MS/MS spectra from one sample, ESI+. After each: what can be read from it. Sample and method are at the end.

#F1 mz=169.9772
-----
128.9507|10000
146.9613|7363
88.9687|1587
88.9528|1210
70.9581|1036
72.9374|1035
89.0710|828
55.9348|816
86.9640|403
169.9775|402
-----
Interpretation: Reads as inorganic or metal-containing ion. (p = 0.80). Eluted at 4.7 min.

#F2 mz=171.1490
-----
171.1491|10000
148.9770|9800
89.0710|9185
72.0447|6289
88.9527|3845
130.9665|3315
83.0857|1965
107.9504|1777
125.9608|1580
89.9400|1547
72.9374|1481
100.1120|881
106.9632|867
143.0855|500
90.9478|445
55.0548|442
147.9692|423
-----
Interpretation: Composition C9H19N2O+; not identified further. Eluted at 4.7 min.

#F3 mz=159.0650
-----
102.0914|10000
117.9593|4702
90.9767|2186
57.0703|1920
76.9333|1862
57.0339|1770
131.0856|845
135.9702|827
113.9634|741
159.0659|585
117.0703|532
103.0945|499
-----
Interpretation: Best ion formula, uncertain: C7H11O4+. A better scan would help confirm this. Eluted at 4.7 min.

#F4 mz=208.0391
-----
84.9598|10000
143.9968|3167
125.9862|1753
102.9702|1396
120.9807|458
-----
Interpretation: Reads as calcium adduct ion (CaC7H10N3O2+). (p = 0.80). Eluted at 4.8 min.

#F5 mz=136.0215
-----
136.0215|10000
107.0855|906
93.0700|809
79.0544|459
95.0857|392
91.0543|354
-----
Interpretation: Best ion formula, uncertain: C7H6NS+. Eluted at 4.8 min.

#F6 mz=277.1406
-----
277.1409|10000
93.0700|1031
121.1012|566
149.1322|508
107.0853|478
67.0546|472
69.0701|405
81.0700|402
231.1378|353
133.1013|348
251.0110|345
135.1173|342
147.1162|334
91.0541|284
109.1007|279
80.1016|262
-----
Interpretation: Likely formula C14H22O4 ([M+Na]+, ion C14H22NaO4+). (p = 0.84). Eluted at 4.8 min.
Peaks: 67.0546 C5H7+; 69.0701 C5H9+; 81.0700 C6H9+; 91.0541 C7H7+; 93.0700 C7H9+; 107.0853 C8H11+; 109.1007 C8H13+; 121.1012 C9H13+; 133.1013 C10H13+; 135.1173 C10H15+; 147.1162 C11H15+; 149.1322 C11H17+; 277.1409 precursor

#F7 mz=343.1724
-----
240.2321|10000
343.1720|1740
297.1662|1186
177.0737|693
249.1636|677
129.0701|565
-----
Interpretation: Mass differences fit CH2O2 to 297.1662. Fragments with one fitting formula: 129.0701 C10H9+. No formula scored well. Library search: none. Eluted at 4.9 min.

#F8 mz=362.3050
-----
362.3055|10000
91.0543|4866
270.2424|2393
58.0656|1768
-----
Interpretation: [M]+ of C23H40NO2; probably C[N+](C)(CCCCCCCCCCCCCC(=O)O)Cc1ccccc1 or a near isomer. (p = 0.77). Eluted at 5.0 min.
Ranked candidates for C23H40NO2 [M]+: C[N+](C)(CCCCCCCCCCCCCC(=O)O)Cc1ccccc1 (77%); something else (23%)
Peaks: 58.0656 C3H8N+; 91.0543 C7H7+; 270.2424 C16H32NO2+ loss of C7H8; 362.3055 precursor

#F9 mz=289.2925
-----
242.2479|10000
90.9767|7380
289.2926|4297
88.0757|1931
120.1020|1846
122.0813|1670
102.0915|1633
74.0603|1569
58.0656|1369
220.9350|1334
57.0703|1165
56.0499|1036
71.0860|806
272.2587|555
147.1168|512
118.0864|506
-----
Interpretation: Fragments with one fitting formula: 88.0757 C4H10NO+, 74.0603 C3H8NO+, 71.0860 C5H11+, 58.0656 C3H8N+, 57.0703 C4H9+, 56.0499 C3H6N+. No formula scored well. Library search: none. Eluted at 5.0 min.

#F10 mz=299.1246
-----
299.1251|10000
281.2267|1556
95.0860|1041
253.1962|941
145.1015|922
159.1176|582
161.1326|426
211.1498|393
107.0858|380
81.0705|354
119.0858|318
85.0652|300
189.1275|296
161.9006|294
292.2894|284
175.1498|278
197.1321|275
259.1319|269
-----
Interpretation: Composition C16H20NaO4+; not identified further. Another ion of the same compound would help confirm this. (p = 0.95). Eluted at 5.0 min.
Peaks: 81.0705 C6H9+; 85.0652 C5H9O+; 95.0860 C7H11+; 107.0858 C8H11+; 119.0858 C9H11+; 145.1015 C11H13+; 159.1176 C12H15+; 161.1326 C12H17+; 189.1275 C13H17O+; 197.1321 C15H17+; 299.1251 precursor

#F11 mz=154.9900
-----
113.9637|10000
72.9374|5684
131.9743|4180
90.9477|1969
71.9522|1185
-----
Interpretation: Reads as inorganic or metal-containing ion. (p = 0.80). Eluted at 5.1 min.

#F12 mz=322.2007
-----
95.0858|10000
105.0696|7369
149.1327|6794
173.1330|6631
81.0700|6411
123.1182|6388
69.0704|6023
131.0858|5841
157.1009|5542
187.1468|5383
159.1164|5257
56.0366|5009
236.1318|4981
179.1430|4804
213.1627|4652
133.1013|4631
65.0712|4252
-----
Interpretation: Best ion formula, uncertain: C18H28NO4+. (p = 0.85). Eluted at 5.1 min.
Peaks: 69.0704 C5H9+; 81.0700 C6H9+; 95.0858 C7H11+; 105.0696 C8H9+; 131.0858 C10H11+; 133.1013 C10H13+; 149.1327 C11H17+; 157.1009 C12H13+; 159.1164 C12H15+; 173.1330 C13H17+; 179.1430 C12H19O+

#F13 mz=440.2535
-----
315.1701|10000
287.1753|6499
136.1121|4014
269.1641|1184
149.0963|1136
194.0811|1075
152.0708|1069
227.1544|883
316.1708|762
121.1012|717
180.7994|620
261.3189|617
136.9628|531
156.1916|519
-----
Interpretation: Tentative formulas, best first: C25H34N3O4+ (score 0.74, explains 83%); C21H40NNaO5P+ (score 0.08, explains 82%). The first would be C25H33N3O4 as [M+H]+. Under C25H34N3O4+: peaks explained: 315.1701 C18H23N2O3+, 287.1753 C17H23N2O2+, 269.1641 C17H21N2O+, 227.1544 C15H19N2+, 194.0811 C10H12NO3+, 152.0708 C8H10NO2+, 149.0963 C10H13O+, 136.1121 C9H14N+, 121.1012 C9H13+. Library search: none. Eluted at 5.1 min.

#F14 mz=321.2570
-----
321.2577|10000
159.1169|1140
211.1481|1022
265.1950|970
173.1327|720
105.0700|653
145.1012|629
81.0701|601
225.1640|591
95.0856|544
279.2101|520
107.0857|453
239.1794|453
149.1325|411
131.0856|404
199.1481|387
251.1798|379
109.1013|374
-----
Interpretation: Best ion formula, uncertain: C24H33+. A better scan would help confirm this. (p = 0.85). Eluted at 5.1 min.
Ranked candidates for C24H36O2 [M+H-2H2O]+: CC12CCC(O)CC1=CC(O)C1C2CCC2(C)C(C3=CCCC3)CCC12 (26%); CC#CC(C)(O)C1CCC2C3CC=C4CC(O)CCC4(C)C3CCC21C (5%); CC12CCC(C3=CCCC3)CC1=CC(O)C1C2CCC2(C)C(O)CCC12 (5%); C=CCC1(O)CC2C3CC=C4CC(O)CCC4(C)C3CCC2(C)C1=CC (3%); something else (61%)
Peaks: 81.0701 C6H9+; 95.0856 C7H11+; 105.0700 C8H9+; 107.0857 C8H11+; 109.1013 C8H13+; 131.0856 C10H11+; 145.1012 C11H13+; 149.1325 C11H17+; 159.1169 C12H15+; 173.1327 C13H17+; 199.1481 C15H19+; 211.1481 C16H19+; 225.1640 C17H21+ loss of C7H12; 239.1794 C18H23+ loss of C6H10; 251.1798 C19H23+ loss of C5H10; 265.1950 C20H25+ loss of C4H8; 279.2101 C21H27+ loss of C3H6; 321.2577 precursor

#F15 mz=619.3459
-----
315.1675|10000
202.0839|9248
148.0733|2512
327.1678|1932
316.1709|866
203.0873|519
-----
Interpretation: [M+Na]+ of C33H48N4O6, probably Stercobilinogen, CCC1C(=O)NC(Cc2[nH]c(Cc3[nH]c(CC4NC(=O)C(C)C4CC)c(C)c3CCC(=O)O)c(CCC(=O)O)c2C)C1C. (p = 0.77). Eluted at 5.1 min.
Ranked candidates for C33H48N4O6 [M+Na]+: Stercobilinogen, CCC1C(=O)NC(Cc2[nH]c(Cc3[nH]c(CC4NC(=O)C(C)C4CC)c(C)c3CCC(=O)O)c(CCC(=O)O)c2C)C1C (77%); something else (23%)
Peaks: 148.0733 C7H11NNaO+; 202.0839 C10H13NNaO2+

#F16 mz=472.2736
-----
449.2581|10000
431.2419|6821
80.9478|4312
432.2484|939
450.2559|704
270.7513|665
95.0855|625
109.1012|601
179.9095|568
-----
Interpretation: Fragments with one fitting formula: 109.1012 C8H13+, 95.0855 C7H11+. No formula scored well. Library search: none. Eluted at 5.2 min.

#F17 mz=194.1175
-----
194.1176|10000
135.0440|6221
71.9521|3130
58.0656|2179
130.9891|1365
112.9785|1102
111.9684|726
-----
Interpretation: Likely formula C11H16NO2 ([M]+, ion C11H16NO2+). (p = 0.81). Eluted at 5.2 min.
Ranked candidates for C11H16NO2 [M]+: (4-carboxyphenyl)methyl-trimethylazanium, C[N+](C)(C)Cc1ccc(C(=O)O)cc1 (48%); (3-carboxyphenyl)methyl-trimethylazanium, C[N+](C)(C)Cc1cccc(C(=O)O)c1 (3%); something else (49%)
Peaks: 58.0656 C3H8N+; 135.0440 C8H7O2+ loss of C3H9N; 194.1176 precursor

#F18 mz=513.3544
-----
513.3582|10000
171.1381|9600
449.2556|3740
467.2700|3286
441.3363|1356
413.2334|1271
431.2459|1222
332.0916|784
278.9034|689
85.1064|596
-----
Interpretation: Best ion formula, uncertain: C30H50NaO5+. A better scan would help confirm this. (p = 0.69). Eluted at 5.2 min.
Peaks: 171.1381 C10H19O2+; 513.3582 precursor

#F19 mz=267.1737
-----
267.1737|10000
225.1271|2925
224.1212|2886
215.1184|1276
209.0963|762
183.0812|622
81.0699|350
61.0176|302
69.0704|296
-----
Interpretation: Best ion formula, uncertain: C19H23O+. A better scan would help confirm this. (p = 0.80). Eluted at 5.3 min.
Ranked candidates for C19H22O [M+H]+: 4-benzylidene-2,6-di(propan-2-yl)cyclohexa-2,5-dien-1-one, CC(C)C1=CC(=Cc2ccccc2)C=C(C(C)C)C1=O (7%); CCCc1cccc2c1CC(=O)CC21CC2=CCC1C2 (5%); CC(C)c1ccc2c(c1)C1(CC(=O)C2)CC2=CCC1C2 (4%); CCCc1ccc2c(c1)C1(CC(=O)C2)CC2=CCC1C2 (3%); CC(C)c1ccc2c(c1)CC(=O)CC21CC2=CCC1C2 (3%); something else (78%)
Peaks: 69.0704 C5H9+; 81.0699 C6H9+; 183.0812 C13H11O+ loss of C6H12; 209.0963 C15H13O+ loss of C4H10; 225.1271 C16H17O+ loss of C3H6; 267.1737 precursor

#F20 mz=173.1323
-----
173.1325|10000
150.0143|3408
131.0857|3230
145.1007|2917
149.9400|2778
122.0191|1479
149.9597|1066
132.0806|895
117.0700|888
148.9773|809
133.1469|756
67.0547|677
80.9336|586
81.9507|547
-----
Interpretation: Composition C13H17+; not identified further. Eluted at 5.3 min.

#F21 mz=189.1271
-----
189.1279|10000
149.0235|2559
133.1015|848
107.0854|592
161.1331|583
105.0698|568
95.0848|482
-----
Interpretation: Likely formula C13H16O ([M+H]+, ion C13H17O+). (p = 0.86). Eluted at 5.3 min.
Ranked candidates for C13H16O [M+H]+: 1-(cyclohexen-1-yl)cyclohexa-2,4-diene-1-carbaldehyde, O=CC1(C2=CCCCC2)C=CC=CC1 (39%); 1,8,9-trimethyltetracyclo[4.4.0.02,8.03,5]dec-9-en-7-one, CC1=CC2(C)C3C(=O)C1(C)C2C1CC13 (14%); CC(C)=C1C=CC2CC=C(C=O)CC12 (6%); 1-methyl-2-[[(1E)-2-methylbuta-1,3-dienoxy]methyl]benzene, C=CC(C)=COCc1ccccc1C (3%); something else (38%)
Peaks: 95.0848 C7H11+ loss of C6H6O; 105.0698 C8H9+ loss of C5H8O; 107.0854 C8H11+ loss of C5H6O; 133.1015 C10H13+ loss of C3H4O; 161.1331 C12H17+ loss of CO; 189.1279 precursor

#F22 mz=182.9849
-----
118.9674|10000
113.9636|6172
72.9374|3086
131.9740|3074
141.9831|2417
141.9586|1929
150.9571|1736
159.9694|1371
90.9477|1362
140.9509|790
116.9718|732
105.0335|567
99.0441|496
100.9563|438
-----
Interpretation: Reads as inorganic or metal-containing ion. (p = 0.80). Eluted at 5.3 min.

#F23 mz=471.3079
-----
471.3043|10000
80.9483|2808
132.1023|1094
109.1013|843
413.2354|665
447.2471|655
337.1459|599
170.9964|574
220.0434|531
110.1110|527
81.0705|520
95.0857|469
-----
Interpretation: Fragments with one fitting formula: 132.1023 C6H14NO2+, 109.1013 C8H13+, 95.0857 C7H11+, 81.0705 C6H9+. No formula scored well. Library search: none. Eluted at 5.3 min.

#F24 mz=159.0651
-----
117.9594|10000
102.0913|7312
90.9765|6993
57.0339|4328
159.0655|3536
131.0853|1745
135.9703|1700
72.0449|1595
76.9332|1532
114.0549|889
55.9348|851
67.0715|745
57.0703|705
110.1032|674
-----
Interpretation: Best ion formula, uncertain: C7H11O4+. Eluted at 5.3 min.

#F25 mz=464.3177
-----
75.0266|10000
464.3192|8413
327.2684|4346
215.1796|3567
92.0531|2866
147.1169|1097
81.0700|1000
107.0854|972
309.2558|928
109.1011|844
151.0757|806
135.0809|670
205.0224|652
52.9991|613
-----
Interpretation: Best ion formula, uncertain: C27H46NO3S+. Class: Steroids and steroid derivatives. (p = 0.70). Eluted at 5.4 min.
Ranked candidates for C27H45NO3S [M+H]+: CSCCNC(=O)CCC(C)C1CCC2C3CCC4CC(O)CCC4(C)C3CC(=O)C12C (in silico) (14%); something else (86%)
Peaks: 75.0266 C3H7S+; 81.0700 C6H9+; 92.0531 C3H10NS+; 107.0854 C8H11+; 109.1011 C8H13+; 135.0809 C9H11O+; 147.1169 C11H15+; 151.0757 C9H11O2+; 215.1796 C16H23+; 327.2684 C23H35O+; 464.3192 precursor

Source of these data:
Organism or sample type: Rattus norvegicus
Mass spectrometer: Q Exactive
Study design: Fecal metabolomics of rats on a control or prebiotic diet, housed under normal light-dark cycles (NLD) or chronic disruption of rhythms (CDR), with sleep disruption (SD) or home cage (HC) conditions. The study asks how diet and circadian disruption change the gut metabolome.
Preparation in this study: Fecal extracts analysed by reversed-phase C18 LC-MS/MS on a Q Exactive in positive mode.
Treatment: control diet
Material: feces
Setting: normal light-dark cycle
Dataset: ONR Primary - Rat - fecal
Accession: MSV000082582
